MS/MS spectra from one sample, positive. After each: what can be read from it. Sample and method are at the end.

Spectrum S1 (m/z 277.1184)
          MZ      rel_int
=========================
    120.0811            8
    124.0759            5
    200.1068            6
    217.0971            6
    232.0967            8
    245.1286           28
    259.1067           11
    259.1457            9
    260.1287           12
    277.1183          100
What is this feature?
Ion formula probably C14H17N2O4+. Retention 247 s.
Assigned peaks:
120.0811 C8H10N+
124.0759 C7H10NO+
200.1068 C13H14NO+ (CH3NO3 lost)
217.0971 C12H13N2O2+ (C2H4O2 lost)
232.0967 C13H14NO3+ (CH3NO lost)
277.1183 C14H17N2O4+ (precursor)

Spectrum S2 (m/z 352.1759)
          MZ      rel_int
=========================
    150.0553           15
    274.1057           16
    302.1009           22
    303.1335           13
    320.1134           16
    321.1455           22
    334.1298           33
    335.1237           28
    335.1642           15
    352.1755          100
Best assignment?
Ion formula probably C18H26NO6+. This spectrum alone may not be enough to confirm it. Retention 250 s.

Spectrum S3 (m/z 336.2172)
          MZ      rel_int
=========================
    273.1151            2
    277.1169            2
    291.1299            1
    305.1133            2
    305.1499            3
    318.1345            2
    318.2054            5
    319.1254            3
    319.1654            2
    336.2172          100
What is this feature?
Ion formula probably C19H30NO4+. Retention 266 s.

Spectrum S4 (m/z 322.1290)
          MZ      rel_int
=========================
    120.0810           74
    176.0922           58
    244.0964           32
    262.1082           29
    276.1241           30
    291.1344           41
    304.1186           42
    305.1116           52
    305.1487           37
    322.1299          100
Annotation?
Ion formula probably C16H20NO6+. Retention 267 s.
Assigned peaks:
120.0810 C8H10N+
176.0922 C7H14NO4+
244.0964 C14H14NO3+ (C2H6O3 lost)
262.1082 C14H16NO4+ (C2H4O2 lost)
276.1241 C15H18NO4+ (CH2O2 lost)
304.1186 C16H18NO5+ (H2O lost)
322.1299 C16H20NO6+ (precursor)

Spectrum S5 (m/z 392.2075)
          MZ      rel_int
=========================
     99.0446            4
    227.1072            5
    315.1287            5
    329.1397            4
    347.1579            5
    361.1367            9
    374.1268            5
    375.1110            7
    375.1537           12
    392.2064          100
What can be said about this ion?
Ion formula probably C21H30NO6+. A better scan would help confirm this. Retention 267 s.
Assigned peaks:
99.0446 C5H7O2+
227.1072 C15H15O2+
329.1397 C19H21O5+ (C2H9NO lost)
392.2064 C21H30NO6+ (precursor)

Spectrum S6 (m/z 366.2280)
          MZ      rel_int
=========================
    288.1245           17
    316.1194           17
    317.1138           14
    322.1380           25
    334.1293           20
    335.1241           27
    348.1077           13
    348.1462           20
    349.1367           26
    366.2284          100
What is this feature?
Ion formula C20H32NO5+; adduct and structure open. Retention 268 s.

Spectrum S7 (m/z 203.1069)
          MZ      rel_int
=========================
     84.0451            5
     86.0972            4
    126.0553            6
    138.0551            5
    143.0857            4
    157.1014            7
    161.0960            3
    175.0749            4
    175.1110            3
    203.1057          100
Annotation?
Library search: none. Formula: undetermined. Mass differences fit C2H4 to 175.0749, C2H2O to 161.0960, CH2O2 to 157.1014, C2H4O2 to 143.0857. Small ions: 157.1014 C12H13+, 143.0857 C11H11+, 86.0972 C5H12N+. Often a marker: 86.0972 (leucine or isoleucine immonium); isomers are possible. Retention 270 s.

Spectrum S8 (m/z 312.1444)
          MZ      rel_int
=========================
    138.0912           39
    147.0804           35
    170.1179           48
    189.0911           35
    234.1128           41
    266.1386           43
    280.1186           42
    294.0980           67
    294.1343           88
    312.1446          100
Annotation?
C15H22NO6+; most likely C15H21NO6 as [M+H]+. No structure assigned. Retention 270 s.
Assigned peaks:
138.0912 C8H12NO+
147.0804 C10H11O+
170.1179 C9H16NO2+
189.0911 C12H13O2+
234.1128 C13H16NO3+ (C2H6O3 lost)
266.1386 C14H20NO4+ (CH2O2 lost)
280.1186 C14H18NO5+ (CH4O lost)
294.1343 C15H20NO5+ (H2O lost)
312.1446 C15H22NO6+ (precursor)
Chance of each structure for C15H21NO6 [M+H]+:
0.44 Domoic acid, CC(=CC=CC(C)C(=O)O)C1CNC(C(=O)O)C1CC(=O)O
0.56 none of these

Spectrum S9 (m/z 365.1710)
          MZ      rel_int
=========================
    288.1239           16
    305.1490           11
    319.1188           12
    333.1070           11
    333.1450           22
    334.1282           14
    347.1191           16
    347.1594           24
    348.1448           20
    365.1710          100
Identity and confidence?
Ion formula probably C18H25N2O6+. A better scan would help confirm this. Retention 271 s.
Assigned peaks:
288.1239 C16H18NO4+ (C2H7NO2 lost)
305.1490 C16H21N2O4+ (C2H4O2 lost)
319.1188 C17H19O6+ (CH6N2 lost)
333.1450 C17H21N2O5+ (CH4O lost)
334.1282 C17H20NO6+ (CH5N lost)
348.1448 C18H22NO6+ (NH3 lost)
365.1710 C18H25N2O6+ (precursor)

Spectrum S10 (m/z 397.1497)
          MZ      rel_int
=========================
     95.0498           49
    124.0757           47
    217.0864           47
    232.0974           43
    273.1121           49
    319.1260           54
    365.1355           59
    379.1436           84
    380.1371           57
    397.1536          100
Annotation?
Ion formula probably C19H25O9+. Retention 272 s.
Assigned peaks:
95.0498 C6H7O+
217.0864 C13H13O3+
273.1121 C16H17O4+
397.1536 C19H25O9+ (precursor)
Chance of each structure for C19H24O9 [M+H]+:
0.37 Hirsutolide, CC(=O)OCC1=C2C(=CC3(C)CCC(O)(O3)C(C)(O)CC2OC(C)=O)OC1=O
0.07 CC(=O)OC1C(=O)C(C)=CC2OC3C(O)C(OC(C)=O)C(C)(C34CO4)C21CO
0.05 CC1=CC2OC3C(OC(=O)CCC(=O)O)CC(C)(C34CO4)C2(CO)C(O)C1=O
0.51 none of these

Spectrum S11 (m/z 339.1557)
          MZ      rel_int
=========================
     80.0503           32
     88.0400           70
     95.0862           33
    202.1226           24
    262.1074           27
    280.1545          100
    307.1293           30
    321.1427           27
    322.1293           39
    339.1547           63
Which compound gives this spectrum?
Ion formula probably C16H23N2O6+. Retention 277 s.
Assigned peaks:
80.0503 C5H6N+
88.0400 C3H6NO2+
95.0862 C7H11+
202.1226 C13H16NO+
262.1074 C14H16NO4+ (C2H7NO2 lost)
280.1545 C15H22NO4+ (CHNO2 lost)
307.1293 C15H19N2O5+ (CH4O lost)
322.1293 C16H20NO6+ (NH3 lost)
339.1547 C16H23N2O6+ (precursor)

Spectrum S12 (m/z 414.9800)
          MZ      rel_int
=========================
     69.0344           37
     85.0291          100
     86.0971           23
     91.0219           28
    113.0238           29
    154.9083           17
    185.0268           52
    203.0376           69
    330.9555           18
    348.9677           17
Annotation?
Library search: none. Formula: undetermined. Small ions: 113.0238 C5H5O3+, 86.0971 C5H12N+, 85.0291 C4H5O2+, 69.0344 C4H5O+. Often a marker: 86.0971 (leucine or isoleucine immonium); isomers are possible. Retention 280 s.

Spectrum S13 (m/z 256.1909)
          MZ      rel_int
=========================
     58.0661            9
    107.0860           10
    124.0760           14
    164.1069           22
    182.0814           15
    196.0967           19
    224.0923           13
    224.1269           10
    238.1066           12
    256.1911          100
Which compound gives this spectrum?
Ion formula probably C14H26NO3+. Retention 284 s.
Assigned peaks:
58.0661 C3H8N+
107.0860 C8H11+
124.0760 C7H10NO+
256.1911 C14H26NO3+ (precursor)

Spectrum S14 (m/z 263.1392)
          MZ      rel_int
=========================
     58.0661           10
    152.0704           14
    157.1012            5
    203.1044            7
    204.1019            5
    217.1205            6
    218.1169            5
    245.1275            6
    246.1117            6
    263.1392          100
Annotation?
C14H19N2O3+; most likely C14H18N2O3 as [M+H]+. No structure assigned. Retention 289 s.
Assigned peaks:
58.0661 C3H8N+
152.0704 C8H10NO2+
157.1012 C12H13+
204.1019 C12H14NO2+ (C2H5NO lost)
263.1392 C14H19N2O3+ (precursor)
Chance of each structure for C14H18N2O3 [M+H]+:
0.09 Methohexital, C=CCC1(C(C)C#CCC)C(=O)NC(=O)N(C)C1=O
0.04 Reposal, CCC1(C2=CC3CCC(C2)C3)C(=O)NC(=O)NC1=O
0.87 none of these

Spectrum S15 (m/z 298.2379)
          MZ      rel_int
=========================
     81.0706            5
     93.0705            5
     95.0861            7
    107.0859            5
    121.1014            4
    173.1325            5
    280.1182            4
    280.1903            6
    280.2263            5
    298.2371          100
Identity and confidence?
Ion formula probably C17H32NO3+. Retention 293 s.
Assigned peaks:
81.0706 C6H9+
93.0705 C7H9+
95.0861 C7H11+
107.0859 C8H11+
298.2371 C17H32NO3+ (precursor)

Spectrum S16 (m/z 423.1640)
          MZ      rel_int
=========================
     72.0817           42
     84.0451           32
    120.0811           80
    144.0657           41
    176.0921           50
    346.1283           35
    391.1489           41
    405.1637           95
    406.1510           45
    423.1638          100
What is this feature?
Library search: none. Formula: undetermined. Small ions: 144.0657 C6H10NO3+, 120.0811 C8H10N+, 84.0451 C4H6NO+, 72.0817 C4H10N+. Often a marker: 120.0811 (phenylalanine immonium), 84.0451 (glutamate or glutamine fragment); isomers are possible. Retention 293 s.

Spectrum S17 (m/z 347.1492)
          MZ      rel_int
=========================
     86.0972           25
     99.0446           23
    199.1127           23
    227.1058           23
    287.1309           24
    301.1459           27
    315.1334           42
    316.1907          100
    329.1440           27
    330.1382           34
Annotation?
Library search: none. Formula: undetermined. Mass differences fit CH2O2 to 301.1459. Small ions: 99.0446 C5H7O2+, 86.0972 C5H12N+. Often a marker: 86.0972 (leucine or isoleucine immonium); isomers are possible. Retention 297 s.

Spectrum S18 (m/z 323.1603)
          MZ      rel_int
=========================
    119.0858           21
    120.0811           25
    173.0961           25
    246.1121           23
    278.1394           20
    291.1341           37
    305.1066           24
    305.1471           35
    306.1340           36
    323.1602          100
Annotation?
Ion formula probably C16H23N2O5+. Retention 298 s.
Assigned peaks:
119.0858 C9H11+
120.0811 C8H10N+
173.0961 C12H13O+
246.1121 C14H16NO3+ (C2H7NO2 lost)
278.1394 C15H20NO4+ (CH3NO lost)
291.1341 C15H19N2O4+ (CH4O lost)
306.1340 C16H20NO5+ (NH3 lost)
323.1602 C16H23N2O5+ (precursor)

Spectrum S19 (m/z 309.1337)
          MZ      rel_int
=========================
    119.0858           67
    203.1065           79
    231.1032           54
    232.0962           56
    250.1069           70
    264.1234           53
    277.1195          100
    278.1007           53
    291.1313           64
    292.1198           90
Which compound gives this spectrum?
C16H21O6+; most likely C16H20O6 as [M+H]+. No structure assigned. Retention 298 s.
Assigned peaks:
119.0858 C9H11+
203.1065 C13H15O2+
231.1032 C14H15O3+ (C2H6O3 lost)

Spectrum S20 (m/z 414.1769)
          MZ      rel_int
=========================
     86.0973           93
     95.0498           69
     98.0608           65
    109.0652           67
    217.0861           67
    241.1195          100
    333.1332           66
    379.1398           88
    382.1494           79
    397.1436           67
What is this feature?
Ion formula probably C19H28NO9+. Retention 303 s.
Assigned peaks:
95.0498 C6H7O+
109.0652 C7H9O+
217.0861 C13H13O3+
333.1332 C18H21O6+ (CH7NO3 lost)
379.1398 C19H23O8+ (H2O + NH3 lost)
382.1494 C18H24NO8+ (CH4O lost)

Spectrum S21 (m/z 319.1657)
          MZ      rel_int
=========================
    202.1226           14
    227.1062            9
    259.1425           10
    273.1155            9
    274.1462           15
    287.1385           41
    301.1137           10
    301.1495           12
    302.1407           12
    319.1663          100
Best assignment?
C17H23N2O4+; most likely C17H22N2O4 as [M+H]+. No structure assigned. A better scan would help confirm this. Retention 304 s.
Assigned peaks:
202.1226 C13H16NO+
227.1062 C15H15O2+ (C2H8N2O2 lost)
274.1462 C16H20NO3+ (CH3NO lost)
287.1385 C16H19N2O3+ (CH4O lost)
302.1407 C17H20NO4+ (NH3 lost)
319.1663 C17H23N2O4+ (precursor)

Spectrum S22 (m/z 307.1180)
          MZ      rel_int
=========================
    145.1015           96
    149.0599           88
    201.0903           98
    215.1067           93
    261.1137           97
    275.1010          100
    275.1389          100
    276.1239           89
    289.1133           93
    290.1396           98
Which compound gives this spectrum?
C16H19O6+; most likely C16H18O6 as [M+H]+. No structure assigned. Retention 305 s.

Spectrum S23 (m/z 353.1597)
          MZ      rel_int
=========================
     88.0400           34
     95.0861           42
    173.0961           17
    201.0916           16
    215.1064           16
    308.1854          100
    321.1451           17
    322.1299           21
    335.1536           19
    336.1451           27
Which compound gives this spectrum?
C18H25O7+; most likely C18H24O7 as [M+H]+. No structure assigned. Retention 311 s.

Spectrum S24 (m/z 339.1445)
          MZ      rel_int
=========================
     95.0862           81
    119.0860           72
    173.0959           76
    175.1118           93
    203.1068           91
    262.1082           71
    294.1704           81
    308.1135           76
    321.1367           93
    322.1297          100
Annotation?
C17H23O7+; most likely C17H22O7 as [M+H]+. No structure assigned. Retention 318 s.
Assigned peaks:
95.0862 C7H11+
119.0860 C9H11+
173.0959 C12H13O+
175.1118 C12H15O+
203.1068 C13H15O2+

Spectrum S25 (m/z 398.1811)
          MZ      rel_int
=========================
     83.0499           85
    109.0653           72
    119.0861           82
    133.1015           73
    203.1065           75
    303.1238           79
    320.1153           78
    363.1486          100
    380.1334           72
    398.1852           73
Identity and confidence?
Ion formula C19H28NO8+; adduct and structure open. Retention 324 s.
Assigned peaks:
83.0499 C5H7O+
109.0653 C7H9O+
119.0861 C9H11+
203.1065 C13H15O2+
303.1238 C17H19O5+ (C2H9NO3 lost)
320.1153 C16H18NO6+ (C3H10O2 lost)
398.1852 C19H28NO8+ (precursor)

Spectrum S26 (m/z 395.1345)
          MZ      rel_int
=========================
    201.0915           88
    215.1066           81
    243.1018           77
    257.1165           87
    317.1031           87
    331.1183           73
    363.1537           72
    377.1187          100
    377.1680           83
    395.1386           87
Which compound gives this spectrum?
C19H23O9+; most likely C19H22O9 as [M+H]+. No structure assigned. Retention 332 s.
Assigned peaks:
201.0915 C13H13O2+
215.1066 C14H15O2+
243.1018 C15H15O3+
317.1031 C17H17O6+ (C2H6O3 lost)
331.1183 C18H19O6+ (CH2O2 + H2O lost)
395.1386 C19H23O9+ (precursor)

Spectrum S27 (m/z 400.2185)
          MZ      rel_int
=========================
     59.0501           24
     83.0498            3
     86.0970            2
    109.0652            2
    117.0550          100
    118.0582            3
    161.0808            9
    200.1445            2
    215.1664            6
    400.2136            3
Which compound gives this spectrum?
[M+NH4]+ of C16H30O10; best candidate, uncertain: COC(=O)COCCOCCOCCOCCOCCOCC(=O)OC. Retention 335 s.
Assigned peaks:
59.0501 C3H7O+
117.0550 C5H9O3+
161.0808 C7H13O4+
Chance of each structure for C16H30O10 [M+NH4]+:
0.58 COC(=O)COCCOCCOCCOCCOCCOCC(=O)OC
0.42 none of these

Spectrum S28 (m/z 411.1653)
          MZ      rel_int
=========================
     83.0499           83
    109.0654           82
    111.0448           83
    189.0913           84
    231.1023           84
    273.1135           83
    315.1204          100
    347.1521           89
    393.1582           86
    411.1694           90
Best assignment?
C20H27O9+; most likely C20H26O9 as [M+H]+. No structure assigned. Retention 339 s.
Assigned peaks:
83.0499 C5H7O+
109.0654 C7H9O+
111.0448 C6H7O2+
189.0913 C12H13O2+
231.1023 C14H15O3+
273.1135 C16H17O4+
347.1521 C19H23O6+ (CH2O2 + H2O lost)
393.1582 C20H25O8+ (H2O lost)
411.1694 C20H27O9+ (precursor)

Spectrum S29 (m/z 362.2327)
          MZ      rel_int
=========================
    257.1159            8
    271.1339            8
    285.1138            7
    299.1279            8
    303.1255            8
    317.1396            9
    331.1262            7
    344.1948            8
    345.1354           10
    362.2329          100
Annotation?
Ion formula probably C21H32NO4+. This spectrum alone may not be enough to confirm it. Retention 343 s.

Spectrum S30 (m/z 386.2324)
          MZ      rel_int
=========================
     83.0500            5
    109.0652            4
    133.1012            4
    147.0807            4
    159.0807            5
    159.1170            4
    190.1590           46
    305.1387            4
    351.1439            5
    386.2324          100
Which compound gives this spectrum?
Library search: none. Candidate ion formulas, none certain: C23H32NO4+ (91% of fragment height). Assuming C23H32NO4+: fragment formulas: 190.1590 C13H20N+, 159.1170 C12H15+, 159.0807 C11H11O+, 147.0807 C10H11O+, 109.0652 C7H9O+, 83.0500 C5H7O+. Retention 343 s.

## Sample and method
Listed for the study as a whole: Synechococcus, environmental samples
Acquired on: Q Exactive
Material: marine DOM
Method: Pos mode, MS2
Project: Dissolved organic matter and algal extract Interlab Study 2021
Keywords: Marine water, Phytoplankton
Accession: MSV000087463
